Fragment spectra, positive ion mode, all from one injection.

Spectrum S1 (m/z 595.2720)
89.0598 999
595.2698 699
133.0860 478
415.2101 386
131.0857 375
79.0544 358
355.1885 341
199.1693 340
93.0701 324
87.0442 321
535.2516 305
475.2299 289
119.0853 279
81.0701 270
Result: Neutral losses: C2H4O2 to 535.2516, C6H12O6 to 415.2101. Fragments with one fitting formula: 131.0857 C10H11+, 119.0853 C9H11+, 93.0701 C7H9+, 89.0598 C4H9O2+, 87.0442 C4H7O2+, 81.0701 C6H9+, 79.0544 C6H7+. Ranked ion formulas (unconfirmed): C28H44NaO12+ 0.28. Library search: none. Retention time: 5.9 min.

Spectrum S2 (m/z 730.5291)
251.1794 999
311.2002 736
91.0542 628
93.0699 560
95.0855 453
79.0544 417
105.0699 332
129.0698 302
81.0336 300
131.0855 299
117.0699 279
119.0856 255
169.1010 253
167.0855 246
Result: Fragments with one fitting formula: 169.1010 C13H13+, 131.0855 C10H11+, 129.0698 C10H9+, 119.0856 C9H11+, 117.0699 C9H9+, 105.0699 C8H9+, 95.0855 C7H11+, 93.0699 C7H9+, 91.0542 C7H7+, 81.0336 C5H5O+, 79.0544 C6H7+. Ranked ion formulas (unconfirmed): C40H76NO8S+ 0.24. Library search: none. Retention time: 6.0 min.

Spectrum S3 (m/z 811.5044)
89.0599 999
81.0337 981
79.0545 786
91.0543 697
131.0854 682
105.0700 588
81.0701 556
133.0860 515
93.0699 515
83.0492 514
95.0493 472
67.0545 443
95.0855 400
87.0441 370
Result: [M+Na]+ of C38H76O16; best candidate, uncertain: CCCCCCCCCC(=O)OCCOCCOCCOCCOCCOCCOCCOCCOCCOCCOCCOCCOCCOCCO. This ion alone may not settle the call. Retention time: 6.0 min.
Peak assignments: 67.0545 C5H7+ | 79.0545 C6H7+ | 81.0337 C5H5O+ | 81.0701 C6H9+ | 83.0492 C5H7O+ | 87.0441 C4H7O2+ | 89.0599 C4H9O2+ | 91.0543 C7H7+ | 93.0699 C7H9+ | 95.0493 C6H7O+ | 95.0855 C7H11+ | 105.0700 C8H9+ | 131.0854 C10H11+

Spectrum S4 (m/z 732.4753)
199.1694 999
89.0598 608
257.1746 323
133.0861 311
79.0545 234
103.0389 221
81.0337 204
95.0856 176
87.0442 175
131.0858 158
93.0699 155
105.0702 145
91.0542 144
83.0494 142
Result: Ion C34H70NO15+, likely [M+NH4]+ of C34H66O15; structure open. This scan alone may not settle the call. Retention time: 6.1 min.
Peak assignments: 79.0545 C6H7+ | 81.0337 C5H5O+ | 83.0494 C5H7O+ | 87.0442 C4H7O2+ | 89.0598 C4H9O2+ | 91.0542 C7H7+ | 93.0699 C7H9+ | 95.0856 C7H11+ | 103.0389 C4H7O3+ | 105.0702 C8H9+ | 131.0858 C10H11+ | 199.1694 C12H23O2+ | 257.1746 C14H25O4+
Structure candidates for C34H66O15 [M+NH4]+, most likely first: CCCCCCCCCC(=O)OCCOCCOCCOCCOCCOCCOCCOCCOCCOCCOCCOCC(=O)O (40%) | CCCCCCCCCC(=O)OCCOC(=O)COCCOCCOCCOCCOCCOCCOCCOCCOCCOCCO (in silico) (4%) | something else (56%)

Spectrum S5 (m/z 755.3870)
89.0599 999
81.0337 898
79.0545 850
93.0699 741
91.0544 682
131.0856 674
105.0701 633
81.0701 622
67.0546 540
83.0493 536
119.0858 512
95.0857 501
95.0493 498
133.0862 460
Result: Fragments with one fitting formula: 131.0856 C10H11+, 119.0858 C9H11+, 105.0701 C8H9+, 95.0857 C7H11+, 95.0493 C6H7O+, 93.0699 C7H9+, 91.0544 C7H7+, 89.0599 C4H9O2+, 83.0493 C5H7O+, 81.0701 C6H9+, 81.0337 C5H5O+, 79.0545 C6H7+, 67.0546 C5H7+. Ranked ion formulas (unconfirmed): C38H59O15+ 0.13; C35H63O15S+ 0.11. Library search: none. Retention time: 6.1 min.

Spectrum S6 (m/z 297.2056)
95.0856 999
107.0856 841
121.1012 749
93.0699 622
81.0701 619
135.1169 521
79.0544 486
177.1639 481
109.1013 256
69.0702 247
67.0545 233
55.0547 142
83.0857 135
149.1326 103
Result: Ranked ion formulas (unconfirmed): C17H29O4+ 0.90. Assuming C17H29O4+: fragments: 177.1639 C13H21+, 149.1326 C11H17+, 135.1169 C10H15+, 121.1012 C9H13+, 109.1013 C8H13+, 107.0856 C8H11+, 95.0856 C7H11+, 93.0699 C7H9+, 83.0857 C6H11+, 81.0701 C6H9+, 79.0544 C6H7+, 69.0702 C5H9+, 67.0545 C5H7+, 55.0547 C4H7+. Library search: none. Retention time: 6.2 min.

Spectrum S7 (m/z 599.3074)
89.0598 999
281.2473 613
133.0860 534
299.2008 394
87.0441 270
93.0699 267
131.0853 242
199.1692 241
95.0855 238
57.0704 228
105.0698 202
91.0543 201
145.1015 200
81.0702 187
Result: Fragments with one fitting formula: 145.1015 C11H13+, 131.0853 C10H11+, 105.0698 C8H9+, 95.0855 C7H11+, 93.0699 C7H9+, 91.0543 C7H7+, 89.0598 C4H9O2+, 87.0441 C4H7O2+, 81.0702 C6H9+, 57.0704 C4H9+. Ranked ion formulas (unconfirmed): C30H47O12+ 0.21. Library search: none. Retention time: 6.2 min.

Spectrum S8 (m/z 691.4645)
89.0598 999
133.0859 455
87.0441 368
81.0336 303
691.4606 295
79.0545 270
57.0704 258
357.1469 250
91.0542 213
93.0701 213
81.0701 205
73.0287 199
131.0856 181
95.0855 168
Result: Fragments with one fitting formula: 131.0856 C10H11+, 95.0855 C7H11+, 93.0701 C7H9+, 91.0542 C7H7+, 89.0598 C4H9O2+, 87.0441 C4H7O2+, 81.0701 C6H9+, 81.0336 C5H5O+, 79.0545 C6H7+, 73.0287 C3H5O2+, 57.0704 C4H9+. Ranked ion formulas (unconfirmed): C36H67O12+ 0.12. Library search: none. Retention time: 6.2 min.

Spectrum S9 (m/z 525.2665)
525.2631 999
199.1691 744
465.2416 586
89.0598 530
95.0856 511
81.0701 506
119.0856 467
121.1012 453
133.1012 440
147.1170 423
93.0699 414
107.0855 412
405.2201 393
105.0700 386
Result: Fragments with one fitting formula: 147.1170 C11H15+, 121.1012 C9H13+, 119.0856 C9H11+, 107.0855 C8H11+, 105.0700 C8H9+, 95.0856 C7H11+, 93.0699 C7H9+, 89.0598 C4H9O2+, 81.0701 C6H9+. No confident formula. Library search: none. Retention time: 6.2 min.

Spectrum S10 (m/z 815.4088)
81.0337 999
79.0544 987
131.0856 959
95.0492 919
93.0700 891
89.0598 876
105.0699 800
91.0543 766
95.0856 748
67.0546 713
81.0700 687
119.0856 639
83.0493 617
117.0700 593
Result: Fragments with one fitting formula: 131.0856 C10H11+, 119.0856 C9H11+, 117.0700 C9H9+, 105.0699 C8H9+, 95.0856 C7H11+, 95.0492 C6H7O+, 93.0700 C7H9+, 91.0543 C7H7+, 89.0598 C4H9O2+, 83.0493 C5H7O+, 81.0700 C6H9+, 81.0337 C5H5O+, 79.0544 C6H7+, 67.0546 C5H7+. No confident formula. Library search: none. Retention time: 6.2 min.

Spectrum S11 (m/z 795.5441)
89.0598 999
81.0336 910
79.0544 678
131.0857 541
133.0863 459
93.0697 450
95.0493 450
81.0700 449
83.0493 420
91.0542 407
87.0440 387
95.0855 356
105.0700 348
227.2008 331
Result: [M+Na]+ of C39H80O14; best candidate, uncertain: CC(O)COC(C)COC(C)COC(C)COC(C)COC(C)COC(C)COC(C)COC(C)COC(C)COC(C)COC(C)COC(C)CO. This ion alone may not settle the call. Retention time: 6.2 min.
Peak assignments: 79.0544 C6H7+ | 81.0336 C5H5O+ | 81.0700 C6H9+ | 83.0493 C5H7O+ | 87.0440 C4H7O2+ | 89.0598 C4H9O2+ | 91.0542 C7H7+ | 93.0697 C7H9+ | 95.0493 C6H7O+ | 95.0855 C7H11+ | 105.0700 C8H9+ | 131.0857 C10H11+ | 227.2008 C14H27O2+

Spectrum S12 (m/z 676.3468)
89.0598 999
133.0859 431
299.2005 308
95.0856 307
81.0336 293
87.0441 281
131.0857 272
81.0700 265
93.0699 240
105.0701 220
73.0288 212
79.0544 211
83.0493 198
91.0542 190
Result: Fragments with one fitting formula: 131.0857 C10H11+, 105.0701 C8H9+, 95.0856 C7H11+, 93.0699 C7H9+, 91.0542 C7H7+, 89.0598 C4H9O2+, 87.0441 C4H7O2+, 83.0493 C5H7O+, 81.0700 C6H9+, 81.0336 C5H5O+, 79.0544 C6H7+, 73.0288 C3H5O2+. Ranked ion formulas (unconfirmed): C39H50NO9+ 0.35. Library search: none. Retention time: 6.2 min.

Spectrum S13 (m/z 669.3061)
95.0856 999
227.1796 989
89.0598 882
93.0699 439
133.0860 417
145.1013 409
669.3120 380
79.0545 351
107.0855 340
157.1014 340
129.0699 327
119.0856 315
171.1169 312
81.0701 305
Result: Fragments with one fitting formula: 171.1169 C13H15+, 157.1014 C12H13+, 145.1013 C11H13+, 129.0699 C10H9+, 119.0856 C9H11+, 107.0855 C8H11+, 95.0856 C7H11+, 93.0699 C7H9+, 89.0598 C4H9O2+, 81.0701 C6H9+, 79.0545 C6H7+. Ranked ion formulas (unconfirmed): C40H45O9+ 0.35. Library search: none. Retention time: 6.2 min.

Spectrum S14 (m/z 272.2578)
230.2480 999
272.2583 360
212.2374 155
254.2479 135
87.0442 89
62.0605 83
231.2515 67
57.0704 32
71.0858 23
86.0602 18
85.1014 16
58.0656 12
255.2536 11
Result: [M+H]+ of C16H33NO2; a weak lead is N-dodecyl-N-(2-hydroxyethyl)acetamide, CCCCCCCCCCCCN(CCO)C(C)=O or something close to it. Likely class: Carboxylic acids and derivatives. Retention time: 6.5 min.
Peak assignments: 62.0605 C2H8NO+ | 87.0442 C4H7O2+ | 212.2374 C14H30N+ | 230.2480 C14H32NO+ | 254.2479 C16H32NO+ | 272.2583 C16H34NO2+ (precursor)
Structure candidates for C16H33NO2 [M+H]+, most likely first: N-dodecyl-N-(2-hydroxyethyl)acetamide, CCCCCCCCCCCCN(CCO)C(C)=O (69%) | something else (31%)

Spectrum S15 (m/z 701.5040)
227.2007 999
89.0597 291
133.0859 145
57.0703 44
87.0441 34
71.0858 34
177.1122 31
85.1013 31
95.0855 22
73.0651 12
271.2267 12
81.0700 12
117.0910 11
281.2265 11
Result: Ion formula probably C35H73O13+. Likely class: Organooxygen compounds. This scan alone may not settle the call. Retention time: 6.7 min.
Peak assignments: 57.0703 C4H9+ | 89.0597 C4H9O2+ | 227.2007 C14H27O2+

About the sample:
Source: Homo sapiens
MS platform: Q Exactive
Preparation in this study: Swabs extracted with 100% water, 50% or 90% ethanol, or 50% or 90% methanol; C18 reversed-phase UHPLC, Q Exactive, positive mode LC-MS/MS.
Sample: extract: 90% ethanol; swab type: S1; method: C18 RP-UHPLC Q Exactive positive; material: feces
Project: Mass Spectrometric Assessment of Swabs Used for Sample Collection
Keywords: Swab, metabolomics, GNPS, feces
Repository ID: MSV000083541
